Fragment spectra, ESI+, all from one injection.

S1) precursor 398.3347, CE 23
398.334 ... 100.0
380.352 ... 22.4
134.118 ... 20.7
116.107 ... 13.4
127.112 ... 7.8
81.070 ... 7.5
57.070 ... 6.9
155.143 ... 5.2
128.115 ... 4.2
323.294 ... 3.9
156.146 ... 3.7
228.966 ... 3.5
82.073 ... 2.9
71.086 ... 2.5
Ion formula C24H45O4+; adduct and structure open. What was isolated is the M+1 isotope of that ion. RT 21.3 min.

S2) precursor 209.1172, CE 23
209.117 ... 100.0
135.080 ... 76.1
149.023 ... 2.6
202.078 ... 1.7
C12H17O3+; most likely C12H16O3 as [M+H]+. No structure assigned. RT 21.4 min.
Peaks:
209.117: precursor
135.080: C9H11O+ loss of C3H6O2

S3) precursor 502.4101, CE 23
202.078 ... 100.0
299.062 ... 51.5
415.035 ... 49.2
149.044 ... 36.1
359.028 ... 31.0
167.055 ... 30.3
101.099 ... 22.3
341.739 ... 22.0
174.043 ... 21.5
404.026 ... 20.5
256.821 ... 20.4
Likely siloxane background ion. The spectrum may be mixed. RT 21.4 min.

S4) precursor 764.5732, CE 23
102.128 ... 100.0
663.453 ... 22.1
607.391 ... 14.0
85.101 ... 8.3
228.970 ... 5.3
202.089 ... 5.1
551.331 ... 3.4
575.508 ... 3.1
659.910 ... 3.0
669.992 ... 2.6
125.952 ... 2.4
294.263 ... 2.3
No annotation. RT 21.1 min.

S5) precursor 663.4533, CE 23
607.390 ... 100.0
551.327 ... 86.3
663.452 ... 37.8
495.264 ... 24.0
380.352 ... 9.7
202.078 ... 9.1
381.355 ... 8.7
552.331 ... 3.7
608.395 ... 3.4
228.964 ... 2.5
Likely Tris(2,4-di-tert-butylphenyl)phosphate, CC(C)(C)c1ccc(OP(=O)(Oc2ccc(C(C)(C)C)cc2C(C)(C)C)Oc2ccc(C(C)(C)C)cc2C(C)(C)C)c(C(C)(C)C)c1 (C42H63O4P, [M+H]+). Class: Organic phosphoric acids and derivatives. RT 21.1 min.
Peaks:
663.452: precursor
607.390: C38H56O4P+ loss of C4H8
551.327: C34H48O4P+
495.264: C30H40O4P+
Possible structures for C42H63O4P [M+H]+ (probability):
Tris(2,4-di-tert-butylphenyl)phosphate, CC(C)(C)c1ccc(OP(=O)(Oc2ccc(C(C)(C)C)cc2C(C)(C)C)Oc2ccc(C(C)(C)C)cc2C(C)(C)C)c(C(C)(C)C)c1 0.78
something else 0.22

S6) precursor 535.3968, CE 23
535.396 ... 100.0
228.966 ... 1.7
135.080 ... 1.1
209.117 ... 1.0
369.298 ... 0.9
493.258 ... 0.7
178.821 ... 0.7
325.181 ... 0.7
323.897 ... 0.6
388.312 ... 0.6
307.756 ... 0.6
Best ion formula, uncertain: C30H56NaO6+. Another ion of the same compound would help confirm this. RT 21.4 min.

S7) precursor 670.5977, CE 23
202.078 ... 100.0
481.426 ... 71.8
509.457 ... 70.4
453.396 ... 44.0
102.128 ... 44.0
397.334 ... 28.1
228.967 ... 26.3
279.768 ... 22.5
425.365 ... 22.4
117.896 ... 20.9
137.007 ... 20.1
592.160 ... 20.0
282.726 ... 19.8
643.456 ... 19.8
Ion formula C40H80NO6+; adduct and structure open. This scan alone may not settle the call. RT 21.4 min.

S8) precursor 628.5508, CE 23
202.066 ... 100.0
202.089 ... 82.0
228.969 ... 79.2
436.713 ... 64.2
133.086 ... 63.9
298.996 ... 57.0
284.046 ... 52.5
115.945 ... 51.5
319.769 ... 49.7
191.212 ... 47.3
Best ion formula, uncertain: C37H74NO6+. Some main peaks are unassigned, so the spectrum may be mixed. RT 21.1 min.

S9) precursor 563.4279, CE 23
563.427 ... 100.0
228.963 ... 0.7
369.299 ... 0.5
Ion formula C32H60NaO6+; adduct and structure open. RT 21.3 min.

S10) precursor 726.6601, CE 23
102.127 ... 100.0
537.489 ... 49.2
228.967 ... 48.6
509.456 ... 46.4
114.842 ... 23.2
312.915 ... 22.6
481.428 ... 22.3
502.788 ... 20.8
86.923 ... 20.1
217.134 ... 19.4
Best ion formula, uncertain: C44H88NO6+. Class: Glycerolipids. RT 21.3 min.
Peaks:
537.489: C34H65O4+
509.456: C32H61O4+

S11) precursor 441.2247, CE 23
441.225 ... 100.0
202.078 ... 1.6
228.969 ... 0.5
Best ion formula, uncertain: C24H34NaO6+. Another ion of the same compound would help confirm this. RT 21.4 min.
Peaks:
441.225: precursor
202.078: C16H10+•

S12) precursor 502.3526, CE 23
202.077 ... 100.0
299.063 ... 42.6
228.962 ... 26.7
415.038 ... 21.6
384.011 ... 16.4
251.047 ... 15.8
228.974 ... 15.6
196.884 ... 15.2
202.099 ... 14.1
Likely siloxane background ion. RT 21.1 min.

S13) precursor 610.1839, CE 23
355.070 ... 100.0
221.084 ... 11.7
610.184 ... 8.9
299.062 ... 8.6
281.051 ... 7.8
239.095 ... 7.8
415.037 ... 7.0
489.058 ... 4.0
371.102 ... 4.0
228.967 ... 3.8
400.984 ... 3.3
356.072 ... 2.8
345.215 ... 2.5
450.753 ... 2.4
Likely siloxane background ion. RT 21.3 min.

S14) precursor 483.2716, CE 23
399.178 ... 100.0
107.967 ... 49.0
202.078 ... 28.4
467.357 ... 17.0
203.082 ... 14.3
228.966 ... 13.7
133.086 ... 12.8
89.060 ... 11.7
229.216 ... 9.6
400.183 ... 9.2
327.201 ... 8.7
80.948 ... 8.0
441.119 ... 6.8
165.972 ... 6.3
No annotation. RT 21.1 min.

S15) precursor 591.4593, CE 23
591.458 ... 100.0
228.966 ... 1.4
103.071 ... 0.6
Best ion formula, uncertain: C34H64NaO6+. This scan alone may not settle the call. RT 21.1 min.

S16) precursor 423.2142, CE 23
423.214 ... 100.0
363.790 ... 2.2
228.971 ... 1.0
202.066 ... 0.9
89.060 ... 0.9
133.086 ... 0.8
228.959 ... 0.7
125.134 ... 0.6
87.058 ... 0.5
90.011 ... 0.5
Unassigned. RT 21.3 min.

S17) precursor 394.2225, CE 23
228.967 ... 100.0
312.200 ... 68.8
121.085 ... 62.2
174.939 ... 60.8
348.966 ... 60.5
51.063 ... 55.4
Best ion formula, uncertain: C21H32NO6+. This scan alone may not settle the call. RT 21.1 min.

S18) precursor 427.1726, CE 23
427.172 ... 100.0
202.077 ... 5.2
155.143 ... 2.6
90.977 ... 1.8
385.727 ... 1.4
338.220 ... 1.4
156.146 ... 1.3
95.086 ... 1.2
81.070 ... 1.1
Unknown. RT 21.1 min.

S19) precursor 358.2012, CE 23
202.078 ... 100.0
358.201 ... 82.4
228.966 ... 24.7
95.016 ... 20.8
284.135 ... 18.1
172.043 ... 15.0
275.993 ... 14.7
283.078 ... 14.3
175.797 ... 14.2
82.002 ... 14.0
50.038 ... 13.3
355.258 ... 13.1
Best ion formula, uncertain: C21H28NO4+. This scan alone may not settle the call. RT 21.4 min.

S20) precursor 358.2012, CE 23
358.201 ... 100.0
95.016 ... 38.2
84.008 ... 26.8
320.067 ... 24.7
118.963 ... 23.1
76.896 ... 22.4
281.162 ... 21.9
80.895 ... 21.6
Best ion formula, uncertain: C21H28NO4+. RT 21.1 min.

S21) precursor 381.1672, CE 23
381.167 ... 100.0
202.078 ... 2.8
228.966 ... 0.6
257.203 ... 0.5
Best ion formula, uncertain: C21H26NaO5+. Another ion of the same compound would help confirm this. RT 21.1 min.
Peaks:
381.167: precursor
202.078: C16H10+•

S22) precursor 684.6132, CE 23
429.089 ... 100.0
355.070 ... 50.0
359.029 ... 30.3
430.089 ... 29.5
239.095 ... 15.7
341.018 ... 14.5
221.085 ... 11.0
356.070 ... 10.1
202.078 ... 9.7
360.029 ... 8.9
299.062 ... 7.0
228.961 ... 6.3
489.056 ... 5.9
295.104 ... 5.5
Likely siloxane background ion. The spectrum may be mixed. RT 21.4 min.

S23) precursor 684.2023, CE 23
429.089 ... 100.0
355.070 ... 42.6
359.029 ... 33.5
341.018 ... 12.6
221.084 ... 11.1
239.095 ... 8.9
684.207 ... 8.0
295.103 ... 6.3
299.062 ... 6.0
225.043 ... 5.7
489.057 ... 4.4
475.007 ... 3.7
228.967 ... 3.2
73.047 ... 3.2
Likely siloxane background ion. RT 21.3 min.

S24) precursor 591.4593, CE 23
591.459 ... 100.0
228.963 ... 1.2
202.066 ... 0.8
Best ion formula, uncertain: C34H64NaO6+. This scan alone may not settle the call. RT 21.3 min.

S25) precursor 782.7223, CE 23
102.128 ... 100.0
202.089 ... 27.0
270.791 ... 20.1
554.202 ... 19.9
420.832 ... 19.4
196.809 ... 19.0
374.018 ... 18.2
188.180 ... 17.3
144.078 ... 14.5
Ion formula C48H96NO6+; adduct and structure open. RT 21.3 min.

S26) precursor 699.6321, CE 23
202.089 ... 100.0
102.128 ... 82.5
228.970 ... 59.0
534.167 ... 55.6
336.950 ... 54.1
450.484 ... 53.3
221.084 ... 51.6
Ion formula C42H84NO6+; adduct and structure open. What was isolated is the M+1 isotope of that ion. RT 21.2 min.

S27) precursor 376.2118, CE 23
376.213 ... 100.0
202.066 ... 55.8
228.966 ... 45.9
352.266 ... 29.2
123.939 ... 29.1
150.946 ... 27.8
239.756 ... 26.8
Best ion formula, uncertain: C21H30NO5+. This scan alone may not settle the call. Some main peaks are unassigned, so the spectrum may be mixed. RT 21.3 min.

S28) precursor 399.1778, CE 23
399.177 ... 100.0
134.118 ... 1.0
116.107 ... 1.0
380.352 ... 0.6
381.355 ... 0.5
Best ion formula, uncertain: C21H28NaO6+. Another ion of the same compound would help confirm this. RT 21.1 min.

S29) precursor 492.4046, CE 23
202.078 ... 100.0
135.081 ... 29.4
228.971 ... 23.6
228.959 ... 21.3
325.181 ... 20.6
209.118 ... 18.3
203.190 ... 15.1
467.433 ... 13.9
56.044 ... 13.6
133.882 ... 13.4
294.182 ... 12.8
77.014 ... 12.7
Best ion formula, uncertain: C30H54NO4+. This scan alone may not settle the call. RT 21.1 min.

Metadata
Source: Homo sapiens
Mass spectrometer: Thermo Orbitrap Exploris 240
Time: 24 hours post infection
Material: cultured fibroblast cells
Strain: HFF-hTERT fibroblasts
Treatment: mock infection
Run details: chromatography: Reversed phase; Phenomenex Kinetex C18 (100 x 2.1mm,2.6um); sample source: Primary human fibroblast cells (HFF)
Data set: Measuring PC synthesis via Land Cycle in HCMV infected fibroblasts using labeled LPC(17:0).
